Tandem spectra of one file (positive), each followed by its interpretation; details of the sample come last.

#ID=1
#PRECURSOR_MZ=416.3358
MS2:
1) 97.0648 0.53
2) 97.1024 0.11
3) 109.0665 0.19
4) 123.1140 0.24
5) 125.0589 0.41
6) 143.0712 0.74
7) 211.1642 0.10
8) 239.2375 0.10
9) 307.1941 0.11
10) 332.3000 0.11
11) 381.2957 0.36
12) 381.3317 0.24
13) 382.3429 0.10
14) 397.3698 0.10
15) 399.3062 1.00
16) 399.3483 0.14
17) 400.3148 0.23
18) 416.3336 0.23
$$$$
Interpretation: Tentative composition C23H46NO5+. RT = 466 s

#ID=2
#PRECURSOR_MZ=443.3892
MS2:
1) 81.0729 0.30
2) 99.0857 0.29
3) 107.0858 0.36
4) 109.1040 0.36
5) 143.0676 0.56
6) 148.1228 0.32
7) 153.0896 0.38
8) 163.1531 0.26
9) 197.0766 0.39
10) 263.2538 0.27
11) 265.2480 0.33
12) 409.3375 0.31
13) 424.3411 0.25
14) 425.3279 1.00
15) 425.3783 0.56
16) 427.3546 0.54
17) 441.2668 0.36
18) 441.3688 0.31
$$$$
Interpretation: Tentative composition C30H51O2+. Some main peaks are unassigned, so the spectrum may be mixed. RT = 470 s

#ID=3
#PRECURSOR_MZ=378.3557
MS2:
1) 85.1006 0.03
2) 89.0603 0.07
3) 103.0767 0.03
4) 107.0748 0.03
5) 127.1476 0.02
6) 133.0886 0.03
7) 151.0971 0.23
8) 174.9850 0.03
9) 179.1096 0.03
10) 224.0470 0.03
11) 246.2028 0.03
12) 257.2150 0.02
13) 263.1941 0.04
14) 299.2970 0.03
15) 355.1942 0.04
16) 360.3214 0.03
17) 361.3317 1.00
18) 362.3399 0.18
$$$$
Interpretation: Tentatively 2-[2-(2-pentadecoxyethoxy)ethoxy]ethanol, CCCCCCCCCCCCCCCOCCOCCOCCO or a related isomer (C21H44O4, [M+NH4]+). Likely class: Organooxygen compounds. RT = 464 s.
Assigned peaks: 151.0971 = C6H15O4+; 361.3317 = C21H45O4+ (loss of NH3)
Structure candidates for C21H44O4 [M+NH4]+, most likely first: 2-[2-(2-pentadecoxyethoxy)ethoxy]ethanol, CCCCCCCCCCCCCCCOCCOCCOCCO (0.60); other (0.40)

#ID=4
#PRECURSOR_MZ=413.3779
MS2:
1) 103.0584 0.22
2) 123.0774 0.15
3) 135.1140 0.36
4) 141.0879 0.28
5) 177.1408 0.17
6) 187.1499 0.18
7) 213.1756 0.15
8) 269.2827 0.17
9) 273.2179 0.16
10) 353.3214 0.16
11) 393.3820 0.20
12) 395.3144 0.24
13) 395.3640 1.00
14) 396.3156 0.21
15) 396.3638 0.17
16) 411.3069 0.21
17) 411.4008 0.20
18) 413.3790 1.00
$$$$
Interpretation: Composition C29H49O+; not identified further. Some main peaks are unassigned, so the spectrum may be mixed. RT = 476 s

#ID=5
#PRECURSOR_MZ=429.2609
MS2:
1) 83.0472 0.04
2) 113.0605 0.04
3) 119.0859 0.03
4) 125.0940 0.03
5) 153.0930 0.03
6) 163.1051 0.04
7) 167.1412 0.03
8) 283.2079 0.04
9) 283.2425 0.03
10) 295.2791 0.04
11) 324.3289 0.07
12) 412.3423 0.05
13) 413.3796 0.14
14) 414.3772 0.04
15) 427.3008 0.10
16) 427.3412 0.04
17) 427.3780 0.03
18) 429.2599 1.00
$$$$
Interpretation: Low-mass fragments fit 119.0859 C9H11+, 113.0605 C6H9O2+. RT = 474 s

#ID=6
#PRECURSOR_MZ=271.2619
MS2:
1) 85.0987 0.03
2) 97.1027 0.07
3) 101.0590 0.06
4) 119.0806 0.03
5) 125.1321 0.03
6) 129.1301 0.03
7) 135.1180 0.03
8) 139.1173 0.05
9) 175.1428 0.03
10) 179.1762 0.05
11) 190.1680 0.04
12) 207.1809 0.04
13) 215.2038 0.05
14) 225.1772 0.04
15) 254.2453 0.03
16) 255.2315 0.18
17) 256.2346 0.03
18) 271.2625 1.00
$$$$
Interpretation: Tentative composition C17H35O2+. RT = 471 s

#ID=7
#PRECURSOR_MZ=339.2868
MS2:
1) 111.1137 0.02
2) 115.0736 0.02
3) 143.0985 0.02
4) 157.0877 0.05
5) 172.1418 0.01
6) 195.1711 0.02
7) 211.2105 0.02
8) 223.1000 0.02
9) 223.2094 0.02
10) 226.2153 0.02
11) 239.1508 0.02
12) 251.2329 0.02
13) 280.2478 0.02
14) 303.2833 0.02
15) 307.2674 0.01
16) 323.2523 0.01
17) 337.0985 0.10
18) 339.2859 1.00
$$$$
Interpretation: Tentative composition C21H39O3+. This scan alone may not settle the call. RT = 466 s

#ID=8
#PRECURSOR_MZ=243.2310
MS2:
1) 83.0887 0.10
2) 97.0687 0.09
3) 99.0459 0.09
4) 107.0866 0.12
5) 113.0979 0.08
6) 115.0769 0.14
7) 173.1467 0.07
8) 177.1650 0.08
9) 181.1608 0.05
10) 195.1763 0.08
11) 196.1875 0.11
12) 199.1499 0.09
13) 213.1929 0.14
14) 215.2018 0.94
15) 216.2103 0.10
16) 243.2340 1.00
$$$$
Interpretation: Ranked ion formulas (unconfirmed): C15H31O2+ 0.10. RT = 472 s

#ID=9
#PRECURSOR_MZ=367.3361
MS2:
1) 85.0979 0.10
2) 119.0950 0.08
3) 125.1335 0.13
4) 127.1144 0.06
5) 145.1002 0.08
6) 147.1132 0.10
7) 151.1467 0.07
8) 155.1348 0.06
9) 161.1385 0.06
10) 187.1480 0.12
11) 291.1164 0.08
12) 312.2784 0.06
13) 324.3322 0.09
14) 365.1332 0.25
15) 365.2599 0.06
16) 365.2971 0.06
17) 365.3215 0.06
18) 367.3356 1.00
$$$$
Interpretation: Tentative composition C27H43+. This scan alone may not settle the call. RT = 478 s

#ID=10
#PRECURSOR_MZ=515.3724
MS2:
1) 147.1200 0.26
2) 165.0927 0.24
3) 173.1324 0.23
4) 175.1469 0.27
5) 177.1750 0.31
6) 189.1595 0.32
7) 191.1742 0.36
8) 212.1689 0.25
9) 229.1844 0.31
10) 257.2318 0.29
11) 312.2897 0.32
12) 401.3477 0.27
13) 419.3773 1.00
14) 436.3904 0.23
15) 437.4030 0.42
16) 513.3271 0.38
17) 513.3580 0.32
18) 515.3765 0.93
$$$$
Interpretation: Tentative composition C32H51O5+. This scan alone may not settle the call. Some main peaks are unassigned, so the spectrum may be mixed. RT = 477 s

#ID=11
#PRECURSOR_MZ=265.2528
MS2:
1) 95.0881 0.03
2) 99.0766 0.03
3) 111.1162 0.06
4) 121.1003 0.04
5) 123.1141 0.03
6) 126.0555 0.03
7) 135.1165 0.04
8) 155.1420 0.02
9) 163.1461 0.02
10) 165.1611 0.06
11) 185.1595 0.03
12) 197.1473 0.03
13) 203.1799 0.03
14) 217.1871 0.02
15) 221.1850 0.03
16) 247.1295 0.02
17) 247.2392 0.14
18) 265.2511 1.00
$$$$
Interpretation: Composition C18H33O+; not identified further. RT = 466 s

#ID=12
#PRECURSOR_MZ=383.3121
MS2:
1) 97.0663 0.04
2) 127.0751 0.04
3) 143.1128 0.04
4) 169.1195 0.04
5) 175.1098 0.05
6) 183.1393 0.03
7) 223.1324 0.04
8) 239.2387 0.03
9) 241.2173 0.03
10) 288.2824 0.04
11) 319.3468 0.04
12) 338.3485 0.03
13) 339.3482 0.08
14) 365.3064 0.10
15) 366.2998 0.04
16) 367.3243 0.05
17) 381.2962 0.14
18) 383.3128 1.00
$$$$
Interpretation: Tentative composition C23H43O4+. This scan alone may not settle the call. RT = 467 s

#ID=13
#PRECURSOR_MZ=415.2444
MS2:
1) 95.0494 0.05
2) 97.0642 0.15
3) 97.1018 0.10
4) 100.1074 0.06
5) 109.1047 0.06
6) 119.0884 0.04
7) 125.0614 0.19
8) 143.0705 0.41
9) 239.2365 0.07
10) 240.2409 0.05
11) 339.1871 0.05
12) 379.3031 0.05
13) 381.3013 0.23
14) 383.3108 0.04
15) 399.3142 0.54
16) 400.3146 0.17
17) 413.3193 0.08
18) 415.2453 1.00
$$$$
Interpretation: Tentative composition C23H36NaO5+. This spectrum alone may not be enough to confirm it. RT = 465 s

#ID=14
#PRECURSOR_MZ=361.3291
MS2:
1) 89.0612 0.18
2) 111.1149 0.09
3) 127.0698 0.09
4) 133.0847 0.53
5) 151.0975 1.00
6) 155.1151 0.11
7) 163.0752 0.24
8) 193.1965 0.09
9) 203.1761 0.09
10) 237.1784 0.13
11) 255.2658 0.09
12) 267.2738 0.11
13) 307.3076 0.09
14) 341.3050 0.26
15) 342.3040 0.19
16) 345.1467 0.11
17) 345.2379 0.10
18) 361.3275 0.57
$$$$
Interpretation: Tentatively 2-[2-(2-pentadecoxyethoxy)ethoxy]ethanol, CCCCCCCCCCCCCCCOCCOCCOCCO or a related isomer (C21H44O4, [M+H]+). Likely class: Organooxygen compounds. This scan alone may not settle the call. RT = 465 s.
Assigned peaks: 151.0975 = C6H15O4+; 255.2658 = C17H35O+; 361.3275 = C21H45O4+ (precursor)
Structure candidates for C21H44O4 [M+H]+, most likely first: 2-[2-(2-pentadecoxyethoxy)ethoxy]ethanol, CCCCCCCCCCCCCCCOCCOCCOCCO (0.62); other (0.38)

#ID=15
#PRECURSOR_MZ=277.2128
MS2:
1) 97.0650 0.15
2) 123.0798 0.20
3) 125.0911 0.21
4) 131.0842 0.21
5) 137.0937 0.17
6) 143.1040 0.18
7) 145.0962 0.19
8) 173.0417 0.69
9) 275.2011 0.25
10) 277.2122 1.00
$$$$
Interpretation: Composition C16H30NaO2+; not identified further. This ion alone may not settle the call. RT = 473 s

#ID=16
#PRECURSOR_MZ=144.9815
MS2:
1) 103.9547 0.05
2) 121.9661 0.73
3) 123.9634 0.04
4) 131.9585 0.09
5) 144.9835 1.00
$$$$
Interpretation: Likely inorganic or metal-containing ion. RT = 467 s

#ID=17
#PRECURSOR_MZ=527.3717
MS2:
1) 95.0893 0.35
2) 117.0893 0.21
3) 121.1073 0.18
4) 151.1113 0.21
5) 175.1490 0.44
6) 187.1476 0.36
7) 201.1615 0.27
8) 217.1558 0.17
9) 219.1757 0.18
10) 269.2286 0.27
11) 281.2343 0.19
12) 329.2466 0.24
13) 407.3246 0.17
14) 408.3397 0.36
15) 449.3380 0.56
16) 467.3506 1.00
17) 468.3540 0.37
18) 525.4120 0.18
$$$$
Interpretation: Tentative composition C33H51O5+. RT = 477 s

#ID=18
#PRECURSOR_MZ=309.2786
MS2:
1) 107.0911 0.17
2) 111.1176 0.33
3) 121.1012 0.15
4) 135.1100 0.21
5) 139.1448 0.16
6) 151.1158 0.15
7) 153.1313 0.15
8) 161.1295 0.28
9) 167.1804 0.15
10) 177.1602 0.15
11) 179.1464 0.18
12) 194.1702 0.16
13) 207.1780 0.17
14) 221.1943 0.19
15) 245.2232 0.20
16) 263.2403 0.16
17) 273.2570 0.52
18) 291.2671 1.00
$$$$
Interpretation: Composition C20H37O2+; not identified further. Some main peaks are unassigned, so the spectrum may be mixed. RT = 476 s

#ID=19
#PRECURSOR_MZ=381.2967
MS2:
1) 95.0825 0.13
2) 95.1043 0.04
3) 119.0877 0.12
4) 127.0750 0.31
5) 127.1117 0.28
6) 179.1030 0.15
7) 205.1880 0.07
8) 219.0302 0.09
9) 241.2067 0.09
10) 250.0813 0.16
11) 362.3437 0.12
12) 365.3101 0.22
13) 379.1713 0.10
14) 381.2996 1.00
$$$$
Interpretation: Composition C21H42NaO4+; not identified further. This ion alone may not settle the call. RT = 471 s

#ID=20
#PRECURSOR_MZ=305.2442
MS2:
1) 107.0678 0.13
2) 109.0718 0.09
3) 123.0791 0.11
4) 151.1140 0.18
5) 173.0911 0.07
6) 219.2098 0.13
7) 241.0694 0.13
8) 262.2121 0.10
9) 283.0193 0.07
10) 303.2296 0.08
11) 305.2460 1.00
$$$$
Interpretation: Tentative composition C20H33O2+. This scan alone may not settle the call. RT = 467 s

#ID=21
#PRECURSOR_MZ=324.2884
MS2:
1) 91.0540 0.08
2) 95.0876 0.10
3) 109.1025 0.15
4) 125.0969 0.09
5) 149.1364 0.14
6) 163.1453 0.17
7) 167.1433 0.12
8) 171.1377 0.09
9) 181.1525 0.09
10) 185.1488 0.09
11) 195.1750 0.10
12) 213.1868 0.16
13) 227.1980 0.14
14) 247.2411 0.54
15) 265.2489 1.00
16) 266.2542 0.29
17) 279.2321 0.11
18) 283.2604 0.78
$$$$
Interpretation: Composition C20H38NO2+; not identified further. This scan alone may not settle the call. RT = 467 s

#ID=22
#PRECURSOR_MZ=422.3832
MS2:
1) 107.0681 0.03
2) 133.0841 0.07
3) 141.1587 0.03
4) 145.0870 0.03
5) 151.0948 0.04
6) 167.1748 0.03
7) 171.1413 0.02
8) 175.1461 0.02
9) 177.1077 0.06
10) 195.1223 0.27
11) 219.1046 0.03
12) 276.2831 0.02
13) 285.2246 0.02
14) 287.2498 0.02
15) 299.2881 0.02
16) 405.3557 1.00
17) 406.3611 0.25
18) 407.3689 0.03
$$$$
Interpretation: Tentative composition C23H52NO5+. This scan alone may not settle the call. RT = 464 s.
Assigned peaks: 195.1223 = C8H19O5+; 405.3557 = C23H49O5+ (loss of NH3)
Structure candidates for C23H48O5 [M+NH4]+, most likely first: 2-[2-[2-(2-pentadecoxyethoxy)ethoxy]ethoxy]ethanol, CCCCCCCCCCCCCCCOCCOCCOCCOCCO (0.24); other (0.76)

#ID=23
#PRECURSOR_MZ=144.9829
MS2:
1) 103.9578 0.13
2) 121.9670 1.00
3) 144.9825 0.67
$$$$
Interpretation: Tentative composition C5H2N2NaS+. This scan alone may not settle the call. Some main peaks are unassigned, so the spectrum may be mixed. RT = 470 s

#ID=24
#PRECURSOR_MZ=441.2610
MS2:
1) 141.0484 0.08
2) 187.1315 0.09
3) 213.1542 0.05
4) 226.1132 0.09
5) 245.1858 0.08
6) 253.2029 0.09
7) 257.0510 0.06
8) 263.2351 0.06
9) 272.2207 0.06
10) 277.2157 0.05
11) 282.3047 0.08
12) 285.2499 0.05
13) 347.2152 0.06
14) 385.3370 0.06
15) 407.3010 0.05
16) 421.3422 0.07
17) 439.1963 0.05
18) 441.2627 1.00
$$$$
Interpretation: Tentative composition C27H37O5+. This scan alone may not settle the call. RT = 478 s

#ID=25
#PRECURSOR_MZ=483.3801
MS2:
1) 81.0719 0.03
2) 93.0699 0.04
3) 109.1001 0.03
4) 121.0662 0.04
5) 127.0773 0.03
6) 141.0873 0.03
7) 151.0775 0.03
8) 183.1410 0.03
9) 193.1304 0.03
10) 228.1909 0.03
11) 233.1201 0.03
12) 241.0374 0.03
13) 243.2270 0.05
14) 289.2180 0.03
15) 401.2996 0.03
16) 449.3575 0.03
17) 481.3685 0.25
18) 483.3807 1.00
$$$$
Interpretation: Tentative composition C30H52NaO3+. This scan alone may not settle the call. RT = 469 s

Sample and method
Source: Homo sapiens
Acquired on: maXis
Preparation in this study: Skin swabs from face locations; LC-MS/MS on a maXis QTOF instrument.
Material: facial skin swab
Treatment: Colgate facial cleanser
Time: day 1, 24 hours after first use
Study: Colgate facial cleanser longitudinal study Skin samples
Tags: Facial cleanser, skin, temporal
Accession: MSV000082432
